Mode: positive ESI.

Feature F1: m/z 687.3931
strong (>30%): 86.0923 201.0860 [C6H11N5O3+•] 215.1377 230.0766 [C8H12N3O5+] 243.1347 314.1735 343.1622 [C14H23N4O6+]
medium (5-30%): 102.0507 120.0769 173.0891 185.1650 [C10H21N2O+] 199.1814 [C11H23N2O+] 201.1247 227.1745 229.1196 [C11H13N6+] 286.1757 [C13H24N3O4+] 315.1702 [C18H23N2O3+] 356.2206 374.2292 [C17H32N3O6+] 427.2566 [C20H35N4O6+] 442.2303 556.2980 [C25H42N5O9+]
Interpretation: Best ion formula, uncertain: C31H55N6O11+. RT = 4.5 min

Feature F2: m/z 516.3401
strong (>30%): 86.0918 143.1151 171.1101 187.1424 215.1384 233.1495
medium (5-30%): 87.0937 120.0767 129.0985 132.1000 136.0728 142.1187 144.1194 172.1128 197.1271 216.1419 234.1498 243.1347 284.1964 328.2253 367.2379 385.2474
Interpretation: C24H46N5O7+; most likely C24H45N5O7 as [M+H]+. No structure assigned. RT = 4.5 min

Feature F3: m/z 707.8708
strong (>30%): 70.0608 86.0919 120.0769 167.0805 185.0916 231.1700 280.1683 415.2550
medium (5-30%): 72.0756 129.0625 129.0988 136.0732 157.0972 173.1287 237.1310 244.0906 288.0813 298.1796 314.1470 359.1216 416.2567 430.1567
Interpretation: Small ions: 173.1287 C8H17N2O2+, 157.0972 C7H13N2O2+. RT = 4.5 min

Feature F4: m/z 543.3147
strong (>30%): 70.0598 86.0912 159.0887 173.1262 229.1539 [C11H21N2O3+] 243.1093 [C9H15N4O4+]
medium (5-30%): 72.0750 101.0668 120.0778 128.1049 129.0994 130.0630 132.0740 136.0714 171.1126 [C8H15N2O2+] 201.1235 215.1368 226.0815 [C9H12N3O4+] 230.1549 295.1039 [C12H15N4O5+] 312.1316 315.1671 [C13H23N4O5+]
Interpretation: C24H43N6O8+; most likely C24H42N6O8 as [M+H]+. No structure assigned. RT = 4.5 min

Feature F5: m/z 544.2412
strong (>30%): 159.0897
medium (5-30%): 86.0912 130.0610 [C4H8N3O2+] 132.0794 160.0930 187.0860 [C11H11N2O+] 301.1545 [C17H21N2O3+] 367.1409 [C19H19N4O4+] 385.1517 [C19H21N4O5+]
weak (<5%): 120.0771 132.0996 136.0727 170.0601 229.1534 318.1797 395.1370 413.1458
Interpretation: C26H34N5O8+; most likely C26H33N5O8 as [M+H]+. No structure assigned. RT = 4.5 min

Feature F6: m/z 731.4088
strong (>30%): 86.0911 101.0671 215.1379 231.1118 242.1501 [C11H20N3O3+] 370.2089
medium (5-30%): 70.0600 120.0780 229.1152 245.1249 248.1404 [C13H18N3O2+] 259.1786 276.1355 299.1707 330.1460 362.2087 371.2129 387.1639 472.2585 489.2844 517.2824 518.2797
Interpretation: C35H55N8O9+; most likely C35H54N8O9 as [M+H]+. No structure assigned. RT = 4.6 min

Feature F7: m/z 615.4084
strong (>30%): 86.0920 129.0994 225.1228 [C11H17N2O3+] 243.1336 [C11H19N2O4+] 260.1968 [C12H26N3O3+] 615.4081 [C29H55N6O8+ precursor]
medium (5-30%): 84.0763 120.0776 130.1012 147.1096 197.1263 215.1388 226.1237 242.1865 [C12H24N3O2+] 243.1664 244.1366 261.1996 328.2235 [C16H30N3O4+] 356.2211 [C19H32O6+•] 373.2796 [C18H37N4O4+]
weak (<5%): 87.0955 502.3183
Interpretation: C29H55N6O8+; most likely C29H54N6O8 as [M+H]+. No structure assigned. RT = 4.6 min

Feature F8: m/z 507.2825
strong (>30%): 86.0918 201.1225
medium (5-30%): 120.0768 141.1015 [C7H13N2O+] 156.0989 166.0844 183.1117 202.1254 229.1182 [C10H17N2O4+] 279.1702 [C15H23N2O3+]
Interpretation: Tentatively CC(C)CC(NC(=O)C(NC(=O)C(N)CCC(=O)O)C(C)C)C(=O)NC(Cc1ccccc1)C(=O)O or a related isomer (C25H38N4O7, [M+H]+). RT = 4.6 min

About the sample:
Species: Homo sapiens
MS platform: maXis
Sample metadata: material: sputum; clinical group: cystic fibrosis; extract: ethyl acetate and methanol; method: Bruker maXis Impact II, C18 reversed-phase LC-MS/MS
Dataset: Longitudinal CF Sputum Samples
